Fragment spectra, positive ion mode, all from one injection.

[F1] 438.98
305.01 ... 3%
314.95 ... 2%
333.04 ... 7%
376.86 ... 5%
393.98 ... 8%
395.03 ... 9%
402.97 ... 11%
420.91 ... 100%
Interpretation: Likely inorganic or metal-containing ion. Confidence 0.80. tR 7.8 min. CE 35.

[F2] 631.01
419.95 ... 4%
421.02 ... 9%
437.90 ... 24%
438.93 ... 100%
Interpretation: Likely inorganic or metal-containing ion. Confidence 0.65. tR 7.9 min. CE 35.

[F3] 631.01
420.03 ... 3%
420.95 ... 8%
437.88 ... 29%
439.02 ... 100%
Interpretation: Likely inorganic or metal-containing ion. This scan alone may not settle the call. Confidence 0.78. tR 7.7 min. CE 35.

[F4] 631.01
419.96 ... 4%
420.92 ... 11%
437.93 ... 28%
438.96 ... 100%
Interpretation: Likely inorganic or metal-containing ion. This scan alone may not settle the call. Confidence 0.78. tR 7.9 min. CE 35.

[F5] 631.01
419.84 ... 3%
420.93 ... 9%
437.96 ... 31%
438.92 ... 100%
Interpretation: Likely inorganic or metal-containing ion. Confidence 0.65. tR 7.8 min. CE 35.

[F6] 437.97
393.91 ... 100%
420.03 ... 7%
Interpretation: Likely inorganic or metal-containing ion. Confidence 0.65. tR 7.9 min. CE 35.

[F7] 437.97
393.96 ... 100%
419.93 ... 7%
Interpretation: Likely inorganic or metal-containing ion. Confidence 0.65. tR 7.9 min. CE 35.

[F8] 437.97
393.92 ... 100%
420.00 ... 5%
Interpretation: Likely inorganic or metal-containing ion. This scan alone may not settle the call. Confidence 0.78. tR 7.8 min. CE 35.

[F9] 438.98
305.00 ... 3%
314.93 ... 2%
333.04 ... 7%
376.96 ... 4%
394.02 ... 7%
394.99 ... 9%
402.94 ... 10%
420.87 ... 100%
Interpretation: Likely inorganic or metal-containing ion. This scan alone may not settle the call. Confidence 0.78. tR 7.8 min. CE 35.

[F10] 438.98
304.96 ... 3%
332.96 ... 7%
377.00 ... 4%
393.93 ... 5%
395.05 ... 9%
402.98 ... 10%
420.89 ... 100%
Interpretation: Likely inorganic or metal-containing ion. Confidence 0.80. tR 7.9 min. CE 35.

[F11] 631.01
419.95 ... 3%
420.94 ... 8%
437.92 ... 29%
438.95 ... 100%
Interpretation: Likely inorganic or metal-containing ion. This scan alone may not settle the call. Confidence 0.78. tR 7.8 min. CE 35.

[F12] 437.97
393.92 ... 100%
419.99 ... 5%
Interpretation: Likely inorganic or metal-containing ion. Confidence 0.65. tR 7.8 min. CE 35.

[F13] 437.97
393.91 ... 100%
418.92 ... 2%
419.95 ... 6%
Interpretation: Likely inorganic or metal-containing ion. Confidence 0.65. tR 7.8 min. CE 35.

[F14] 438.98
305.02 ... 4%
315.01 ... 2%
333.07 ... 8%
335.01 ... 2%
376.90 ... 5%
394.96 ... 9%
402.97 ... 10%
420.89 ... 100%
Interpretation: Likely inorganic or metal-containing ion. Confidence 0.80. tR 7.9 min. CE 35.

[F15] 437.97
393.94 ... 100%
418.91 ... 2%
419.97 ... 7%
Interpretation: Likely inorganic or metal-containing ion. This scan alone may not settle the call. Confidence 0.78. tR 7.9 min. CE 35.

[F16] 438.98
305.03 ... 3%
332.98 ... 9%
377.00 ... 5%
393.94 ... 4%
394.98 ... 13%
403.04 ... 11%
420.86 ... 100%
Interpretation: Likely inorganic or metal-containing ion. This scan alone may not settle the call. Confidence 0.78. tR 7.8 min. CE 35.

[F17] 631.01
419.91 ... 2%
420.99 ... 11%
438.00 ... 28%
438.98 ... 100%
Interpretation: Likely inorganic or metal-containing ion. This scan alone may not settle the call. Confidence 0.78. tR 7.8 min. CE 35.

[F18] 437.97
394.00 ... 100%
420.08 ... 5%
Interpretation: Likely inorganic or metal-containing ion. This scan alone may not settle the call. Confidence 0.78. tR 7.8 min. CE 35.

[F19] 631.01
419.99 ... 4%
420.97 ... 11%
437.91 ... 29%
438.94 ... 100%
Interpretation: Likely inorganic or metal-containing ion. Confidence 0.80. tR 7.8 min. CE 35.

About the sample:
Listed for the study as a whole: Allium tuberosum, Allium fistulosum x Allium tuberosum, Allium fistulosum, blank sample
MS platform: LTQ-FT (Thermo Fisher Scientific)
Sample: cultivar: Kinumidori; organism: Allium tuberosum; tissue: leaf
Dataset: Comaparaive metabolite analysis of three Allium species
